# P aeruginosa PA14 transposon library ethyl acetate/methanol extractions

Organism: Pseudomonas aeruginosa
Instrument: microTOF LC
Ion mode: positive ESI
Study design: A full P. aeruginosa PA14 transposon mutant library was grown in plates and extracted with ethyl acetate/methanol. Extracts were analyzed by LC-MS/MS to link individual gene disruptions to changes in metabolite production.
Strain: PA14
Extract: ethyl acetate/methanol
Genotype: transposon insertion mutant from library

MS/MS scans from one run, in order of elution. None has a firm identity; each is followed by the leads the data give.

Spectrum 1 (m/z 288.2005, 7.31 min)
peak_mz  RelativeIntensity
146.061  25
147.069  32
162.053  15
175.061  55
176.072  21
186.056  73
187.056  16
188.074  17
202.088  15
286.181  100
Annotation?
Probably not a sample metabolite as such: calcium adduct ion, CaC17H30N+.

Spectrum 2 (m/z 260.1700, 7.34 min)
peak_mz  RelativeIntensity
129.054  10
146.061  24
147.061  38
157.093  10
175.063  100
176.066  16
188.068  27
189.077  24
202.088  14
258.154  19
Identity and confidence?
Probably not a sample metabolite as such: calcium adduct ion, CaC15H26N+. This scan alone may not settle the call.

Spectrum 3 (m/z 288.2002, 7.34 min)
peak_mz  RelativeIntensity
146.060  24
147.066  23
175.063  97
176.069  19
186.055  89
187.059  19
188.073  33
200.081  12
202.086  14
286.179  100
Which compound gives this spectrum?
Probably not a sample metabolite as such: calcium adduct ion, CaC17H30N+.

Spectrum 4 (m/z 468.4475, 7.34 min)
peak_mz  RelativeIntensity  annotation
116.054  22
128.144  11  C8H18N+
172.114  39
286.039  14
311.294  76  C20H39O2+
312.292  12  C19H38NO2+
328.324  21  C20H42NO2+
329.314  11
368.348  100  C23H46NO2+
369.364  14
What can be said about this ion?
Tentatively CCCCCCCCCCCCCCCCCC(=O)OCCN1C(C)(C)CC(O)CC1(C)C or a related isomer (C29H57NO3, [M+H]+). This scan alone may not settle the call.
Possible structures for C29H57NO3 [M+H]+ (probability): 0.57 CCCCCCCCCCCCCCCCCC(=O)OCCN1C(C)(C)CC(O)CC1(C)C | 0.43 other

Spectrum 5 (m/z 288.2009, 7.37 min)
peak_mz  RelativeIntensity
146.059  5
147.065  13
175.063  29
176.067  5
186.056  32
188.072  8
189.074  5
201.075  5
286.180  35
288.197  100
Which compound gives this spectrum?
Probably not a sample metabolite as such: calcium adduct ion, CaC17H30N+.

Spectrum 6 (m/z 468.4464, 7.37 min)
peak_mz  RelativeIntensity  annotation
71.078  9
116.055  11
172.117  31
295.284  8
311.297  65  C20H39O2+
312.298  8
328.322  12  C20H42NO2+
368.352  100  C23H46NO2+
369.361  20
468.444  38  precursor
What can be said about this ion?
Tentatively CCCCCCCCCCCCCCCCCC(=O)OCCN1C(C)(C)CC(O)CC1(C)C or a related isomer (C29H57NO3, [M+H]+). Class: Fatty Acyls. This scan alone may not settle the call.
Possible structures for C29H57NO3 [M+H]+ (probability): 0.68 CCCCCCCCCCCCCCCCCC(=O)OCCN1C(C)(C)CC(O)CC1(C)C | 0.32 other

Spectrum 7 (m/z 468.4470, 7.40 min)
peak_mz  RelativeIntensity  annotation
85.064  8  C5H9O+
116.056  16
128.050  8
172.116  33
311.296  44  C20H39O2+
312.297  26
328.320  26  C20H42NO2+
368.351  100  C23H46NO2+
369.358  57
370.363  11
Identity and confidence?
Tentatively CCCCCCCCCCCCCCCCCC(=O)OCCN1C(C)(C)CC(O)CC1(C)C or a related isomer (C29H57NO3, [M+H]+). This scan alone may not settle the call.
Possible structures for C29H57NO3 [M+H]+ (probability): 0.51 CCCCCCCCCCCCCCCCCC(=O)OCCN1C(C)(C)CC(O)CC1(C)C | 0.49 other

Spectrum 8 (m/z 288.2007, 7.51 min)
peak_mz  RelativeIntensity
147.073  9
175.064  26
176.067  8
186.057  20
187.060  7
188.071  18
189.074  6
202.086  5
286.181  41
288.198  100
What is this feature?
Probably not a sample metabolite as such: calcium adduct ion, CaC17H30N+.
